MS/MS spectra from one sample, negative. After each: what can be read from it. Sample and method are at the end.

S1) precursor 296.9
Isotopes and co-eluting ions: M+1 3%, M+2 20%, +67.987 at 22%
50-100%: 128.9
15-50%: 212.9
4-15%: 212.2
Reads as inorganic or metal-containing ion. This scan alone may not settle the call. Confidence 0.78. Observed at 327 s. CE 35.

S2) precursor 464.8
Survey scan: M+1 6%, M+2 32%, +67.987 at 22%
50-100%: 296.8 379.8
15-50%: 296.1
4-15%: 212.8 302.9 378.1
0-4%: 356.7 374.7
Reads as inorganic or metal-containing ion. Confidence 0.65. Observed at 331 s. CE 35.

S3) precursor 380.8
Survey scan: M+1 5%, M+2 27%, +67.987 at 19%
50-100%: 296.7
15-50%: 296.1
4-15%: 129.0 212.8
Reads as inorganic or metal-containing ion. This scan alone may not settle the call. Confidence 0.78. Observed at 332 s. CE 35.

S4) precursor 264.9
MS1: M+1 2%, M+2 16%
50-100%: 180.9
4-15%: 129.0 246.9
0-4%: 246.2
Reads as inorganic or metal-containing ion. Confidence 0.65. Observed at 337 s. CE 35.

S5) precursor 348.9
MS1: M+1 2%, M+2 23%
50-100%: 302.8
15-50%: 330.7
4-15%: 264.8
Reads as inorganic or metal-containing ion. Confidence 0.65. Observed at 338 s. CE 35.

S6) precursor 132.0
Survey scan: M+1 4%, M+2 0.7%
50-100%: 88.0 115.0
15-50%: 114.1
Tentative composition C4H6NO4-. This scan alone may not settle the call. Observed at 348 s. CE 35.

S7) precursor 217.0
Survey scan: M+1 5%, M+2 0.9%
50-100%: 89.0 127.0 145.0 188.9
Reads as inorganic or metal-containing ion. Confidence 0.65. Observed at 351 s. CE 35.

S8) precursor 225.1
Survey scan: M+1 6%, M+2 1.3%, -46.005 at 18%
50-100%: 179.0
Tentative composition C7H13O8-. This ion alone may not settle the call. Observed at 360 s. CE 35.

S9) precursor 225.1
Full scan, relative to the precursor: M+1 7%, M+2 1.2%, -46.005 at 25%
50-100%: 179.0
Tentative composition C7H13O8-. This ion alone may not settle the call. Observed at 363 s. CE 35.

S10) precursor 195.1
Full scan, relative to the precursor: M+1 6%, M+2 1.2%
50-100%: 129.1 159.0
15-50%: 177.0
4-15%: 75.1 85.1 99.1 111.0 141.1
Tentative composition C6H11O7-. This scan alone may not settle the call. Observed at 364 s. CE 35.

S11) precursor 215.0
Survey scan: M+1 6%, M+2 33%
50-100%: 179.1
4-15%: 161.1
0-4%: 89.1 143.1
Tentative composition C6H12ClO6-. This scan alone may not settle the call. Observed at 371 s. CE 35.

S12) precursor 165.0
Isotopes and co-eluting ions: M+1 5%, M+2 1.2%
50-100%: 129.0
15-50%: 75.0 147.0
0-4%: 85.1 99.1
Tentative composition C5H9O6-. This scan alone may not settle the call. Observed at 374 s. CE 35.

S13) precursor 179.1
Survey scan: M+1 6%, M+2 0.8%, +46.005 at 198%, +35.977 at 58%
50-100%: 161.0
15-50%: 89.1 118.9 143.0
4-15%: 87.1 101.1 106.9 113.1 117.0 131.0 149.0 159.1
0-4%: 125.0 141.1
Tentative composition C6H11O6-. This ion alone may not settle the call. Observed at 374 s. CE 35.

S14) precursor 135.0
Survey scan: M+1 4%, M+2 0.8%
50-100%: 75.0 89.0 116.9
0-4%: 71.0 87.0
Tentative composition C4H7O5-. Observed at 383 s. CE 35.

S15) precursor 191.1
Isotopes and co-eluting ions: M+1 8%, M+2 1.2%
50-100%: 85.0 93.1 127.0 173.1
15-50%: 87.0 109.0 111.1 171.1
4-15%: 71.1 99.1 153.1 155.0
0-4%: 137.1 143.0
Tentative composition C7H11O6-. This scan alone may not settle the call. Observed at 402 s. CE 35.

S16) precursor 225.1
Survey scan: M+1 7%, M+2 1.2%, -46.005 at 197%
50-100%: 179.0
Tentative composition C7H13O8-. This ion alone may not settle the call. Confidence 0.76. Observed at 411 s. CE 35.

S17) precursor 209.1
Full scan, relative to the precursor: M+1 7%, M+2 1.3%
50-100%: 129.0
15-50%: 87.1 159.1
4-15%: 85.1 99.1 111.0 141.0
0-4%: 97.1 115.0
Tentative composition C7H13O7-. This ion alone may not settle the call. Observed at 417 s. CE 35.

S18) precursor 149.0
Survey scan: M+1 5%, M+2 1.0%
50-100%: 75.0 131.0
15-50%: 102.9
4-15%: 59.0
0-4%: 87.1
Tentative composition C5H9O5-. Observed at 422 s. CE 35.

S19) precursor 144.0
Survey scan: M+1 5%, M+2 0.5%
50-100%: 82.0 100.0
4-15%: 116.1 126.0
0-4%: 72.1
Tentative composition C5H6NO4-. Confidence 0.65. Observed at 426 s. CE 35.

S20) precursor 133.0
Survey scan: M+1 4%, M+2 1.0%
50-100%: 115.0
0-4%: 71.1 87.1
Ion C4H5O5-, likely [M-H]- of C4H6O5; structure open. Observed at 426 s. CE 35.

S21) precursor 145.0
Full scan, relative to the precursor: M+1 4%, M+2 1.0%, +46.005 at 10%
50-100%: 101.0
Tentative composition C5H5O5-. This scan alone may not settle the call. Observed at 445 s. CE 35.

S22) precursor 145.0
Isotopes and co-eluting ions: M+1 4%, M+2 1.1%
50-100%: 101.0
Tentative composition C5H5O5-. This scan alone may not settle the call. Observed at 450 s. CE 35.

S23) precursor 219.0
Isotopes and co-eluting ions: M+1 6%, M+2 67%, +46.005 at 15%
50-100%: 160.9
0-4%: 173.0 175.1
Reads as inorganic or metal-containing ion. Confidence 0.65. Observed at 452 s. CE 35.

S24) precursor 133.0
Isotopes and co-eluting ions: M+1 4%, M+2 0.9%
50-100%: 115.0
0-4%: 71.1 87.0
Tentative composition C4H5O5-. This scan alone may not settle the call. Observed at 456 s. CE 35.

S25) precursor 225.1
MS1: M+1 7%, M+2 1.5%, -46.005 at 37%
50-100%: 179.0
Tentative composition C7H13O8-. This ion alone may not settle the call. Observed at 460 s. CE 35.

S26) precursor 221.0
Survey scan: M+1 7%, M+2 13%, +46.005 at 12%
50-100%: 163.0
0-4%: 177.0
Tentative composition C8H5Cl2O3-. The selected precursor is its M+2 isotope peak. Observed at 481 s. CE 35.

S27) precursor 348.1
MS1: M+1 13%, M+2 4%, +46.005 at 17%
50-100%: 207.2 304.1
Tentative composition C16H18N3O4S-. This scan alone may not settle the call. Observed at 483 s. CE 35.

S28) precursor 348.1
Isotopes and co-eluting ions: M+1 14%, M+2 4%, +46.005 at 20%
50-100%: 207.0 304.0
[M-H]- of C16H19N3O4S; a weak lead is Ampicillin, CC1(C)SC2C(NC(=O)C(N)c3ccccc3)C(=O)N2C1C(=O)O or something close to it. This scan alone may not settle the call. Confidence 0.68. Observed at 497 s. CE 35.
Candidates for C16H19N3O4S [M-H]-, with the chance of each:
  Ampicillin, CC1(C)SC2C(NC(=O)C(N)c3ccccc3)C(=O)N2C1C(=O)O, p=0.68
  Penicillin T, CC1(C)SC2C(NC(=O)Cc3ccc(N)cc3)C(=O)N2C1C(=O)O, p=0.03
  other, p=0.29

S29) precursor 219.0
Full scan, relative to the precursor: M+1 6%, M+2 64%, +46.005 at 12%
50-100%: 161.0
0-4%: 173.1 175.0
Tentative composition C8H5Cl2O3-. Observed at 500 s. CE 35.

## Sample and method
Listed for the study as a whole: Jatropha curcas, blank sample
MS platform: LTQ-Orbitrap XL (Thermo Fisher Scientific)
Run details: dev stage: stage 1 (female flower-buds); isolate: KDRI2022_SE15_JC0001; tissue: fruit; organism: Jatropha curcas
Title: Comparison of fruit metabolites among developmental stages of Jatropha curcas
